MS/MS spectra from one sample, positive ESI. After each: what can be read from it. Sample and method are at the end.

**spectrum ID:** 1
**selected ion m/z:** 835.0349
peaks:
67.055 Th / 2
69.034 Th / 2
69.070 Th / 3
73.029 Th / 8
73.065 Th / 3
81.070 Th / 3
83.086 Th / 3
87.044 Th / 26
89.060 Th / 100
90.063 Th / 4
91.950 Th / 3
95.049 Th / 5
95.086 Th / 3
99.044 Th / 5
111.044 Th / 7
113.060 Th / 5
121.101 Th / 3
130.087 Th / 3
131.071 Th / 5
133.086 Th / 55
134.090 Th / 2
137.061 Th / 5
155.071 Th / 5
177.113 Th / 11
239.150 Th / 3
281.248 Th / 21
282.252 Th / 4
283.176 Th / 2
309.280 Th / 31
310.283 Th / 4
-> Low-mass fragments fit 89.060 C4H9O2+, 87.044 C4H7O2+, 73.029 C3H5O2+. Often a marker: 89.060 (polyethylene glycol unit); isomers are possible. No confident formula. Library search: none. The spectrum may be mixed. Retention time: 174 s. Energy setting: 27.5.

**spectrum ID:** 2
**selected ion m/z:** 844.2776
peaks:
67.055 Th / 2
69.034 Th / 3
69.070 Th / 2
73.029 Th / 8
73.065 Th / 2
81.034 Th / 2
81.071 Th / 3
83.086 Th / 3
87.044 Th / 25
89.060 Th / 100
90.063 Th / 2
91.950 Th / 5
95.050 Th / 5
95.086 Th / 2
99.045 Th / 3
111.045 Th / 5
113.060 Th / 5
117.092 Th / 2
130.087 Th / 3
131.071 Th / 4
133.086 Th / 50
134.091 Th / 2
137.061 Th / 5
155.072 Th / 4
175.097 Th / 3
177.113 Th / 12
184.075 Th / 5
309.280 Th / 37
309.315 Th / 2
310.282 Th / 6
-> Low-mass fragments fit 89.060 C4H9O2+, 87.044 C4H7O2+, 73.029 C3H5O2+. Often a marker: 89.060 (polyethylene glycol unit); isomers are possible. No confident formula. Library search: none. The spectrum may be mixed. Retention time: 174 s. Energy setting: 27.5.

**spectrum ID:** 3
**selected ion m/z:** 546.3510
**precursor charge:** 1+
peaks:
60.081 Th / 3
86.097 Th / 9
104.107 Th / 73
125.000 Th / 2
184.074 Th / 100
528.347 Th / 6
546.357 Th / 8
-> Likely the lipid LPC 20:3 (C28H52NO7P, [M+H]+). Confidence 0.71. Retention time: 176 s. Energy setting: 27.5.
Annotated peaks: 546.357 = precursor; 528.347 = C28H51NO6P+ loss of H2O; 184.074 = C5H15NO4P+; 104.107 = C5H14NO+; 86.097 = C5H12N+

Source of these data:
Organism: Mus musculus
MS platform: Thermo Q Exactive Orbitrap
Sample: medium: control diet; treatment: vehicle; material: blood plasma; chromatography: Reversed phase; Thermo Acclaim C30 (150 x 2.1mm,3um); sample source: Plasma; diet: ctrl
Title: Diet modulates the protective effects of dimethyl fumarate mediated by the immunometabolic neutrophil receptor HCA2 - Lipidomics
